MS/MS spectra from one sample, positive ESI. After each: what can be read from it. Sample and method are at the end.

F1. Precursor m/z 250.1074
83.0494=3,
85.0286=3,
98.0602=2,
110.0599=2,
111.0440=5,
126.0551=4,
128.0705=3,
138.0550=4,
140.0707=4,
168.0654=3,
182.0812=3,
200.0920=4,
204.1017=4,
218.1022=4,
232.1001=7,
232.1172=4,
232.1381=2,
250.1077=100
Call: Ion formula C13H16NO4+; adduct and structure open. (p = 0.99). Retention 1.0 min.
Fragment ions: 83.0494: C5H7O+; 85.0286: C4H5O2+; 98.0602: C5H8NO+; 110.0599: C6H8NO+; 111.0440: C6H7O2+; 126.0551: C6H8NO2+; 128.0705: C6H10NO2+; 138.0550: C7H8NO2+; 140.0707: C7H10NO2+; 168.0654: C8H10NO3+ (C5H6O lost); 182.0812: C9H12NO3+ (C4H4O lost); 200.0920: C9H14NO4+ (C4H2 lost); 204.1017: C12H14NO2+ (CH2O2 lost); 250.1077: precursor

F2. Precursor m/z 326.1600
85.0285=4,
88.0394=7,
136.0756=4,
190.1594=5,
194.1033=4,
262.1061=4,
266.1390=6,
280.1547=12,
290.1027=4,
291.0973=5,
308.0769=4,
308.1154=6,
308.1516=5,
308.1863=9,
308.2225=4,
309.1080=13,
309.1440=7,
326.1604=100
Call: Ion C16H24NO6+, likely [M+H]+ of C16H23NO6; structure open. (p = 0.70). Retention 0.7 min.
Fragment ions: 85.0285: C4H5O2+; 88.0394: C3H6NO2+; 136.0756: C8H10NO+; 190.1594: C13H20N+; 194.1033: C7H16NO5+; 266.1390: C14H20NO4+ (C2H4O2 lost); 280.1547: C15H22NO4+ (CH2O2 lost); 326.1604: precursor

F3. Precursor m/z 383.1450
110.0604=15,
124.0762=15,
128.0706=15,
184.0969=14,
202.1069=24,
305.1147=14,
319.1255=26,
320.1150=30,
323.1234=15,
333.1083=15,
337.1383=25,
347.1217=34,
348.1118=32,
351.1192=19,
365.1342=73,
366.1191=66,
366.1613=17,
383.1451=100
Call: Ion formula probably C17H23N2O8+. (p = 0.65). Retention 2.4 min.
Fragment ions: 110.0604: C6H8NO+; 124.0762: C7H10NO+; 128.0706: C6H10NO2+; 184.0969: C9H14NO3+; 202.1069: C9H16NO4+; 319.1255: C13H21NO8+•; 323.1234: C15H19N2O6+ (C2H4O2 lost); 333.1083: C16H17N2O6+ (CH6O2 lost); 351.1192: C16H19N2O7+ (CH4O lost); 365.1342: C17H21N2O7+ (H2O lost); 366.1191: C17H20NO8+ (NH3 lost); 383.1451: precursor

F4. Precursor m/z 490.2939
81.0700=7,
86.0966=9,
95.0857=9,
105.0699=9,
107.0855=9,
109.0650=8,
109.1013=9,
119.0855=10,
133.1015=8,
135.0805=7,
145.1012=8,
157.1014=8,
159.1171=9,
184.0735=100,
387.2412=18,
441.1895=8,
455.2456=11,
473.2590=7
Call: Ranked ion formulas (unconfirmed): C24H45NO7P+ (score 0.22, explains 87%). Small ions: 159.1171 C12H15+, 157.1014 C12H13+, 145.1012 C11H13+, 135.0805 C9H11O+, 133.1015 C10H13+, 119.0855 C9H11+, 109.1013 C8H13+, 109.0650 C7H9O+, 107.0855 C8H11+, 105.0699 C8H9+, 95.0857 C7H11+, 86.0966 C5H12N+, 81.0700 C6H9+. Retention 8.8 min.

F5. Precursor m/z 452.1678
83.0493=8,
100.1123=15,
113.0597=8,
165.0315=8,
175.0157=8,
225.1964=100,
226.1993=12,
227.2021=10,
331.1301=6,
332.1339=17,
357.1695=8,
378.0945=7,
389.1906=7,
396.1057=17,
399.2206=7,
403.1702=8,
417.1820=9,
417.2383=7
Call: Mass differences fit C4H8 to 396.1057. Small ions: 113.0597 C6H9O2+, 100.1123 C6H14N+, 83.0493 C5H7O+. Retention 8.4 min.

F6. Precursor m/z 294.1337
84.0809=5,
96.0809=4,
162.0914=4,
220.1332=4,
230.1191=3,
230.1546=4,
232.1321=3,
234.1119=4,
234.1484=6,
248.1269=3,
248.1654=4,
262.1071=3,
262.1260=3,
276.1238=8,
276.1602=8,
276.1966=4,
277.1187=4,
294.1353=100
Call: Ion formula probably C15H20NO5+. (p = 0.81). Retention 0.7 min.
Fragment ions: 84.0809: C5H10N+; 96.0809: C6H10N+; 162.0914: C10H12NO+; 220.1332: C13H18NO2+ (C2H2O3 lost); 234.1119: C13H16NO3+ (C2H4O2 lost); 262.1071: C14H16NO4+ (CH4O lost); 276.1238: C15H18NO4+ (H2O lost); 294.1353: precursor

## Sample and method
Source given for the study: Ocean Environmental Samples
Acquired on: Q Exactive
Method: Q Exactive
Title: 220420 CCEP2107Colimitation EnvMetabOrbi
Keywords: Ocean
Accession: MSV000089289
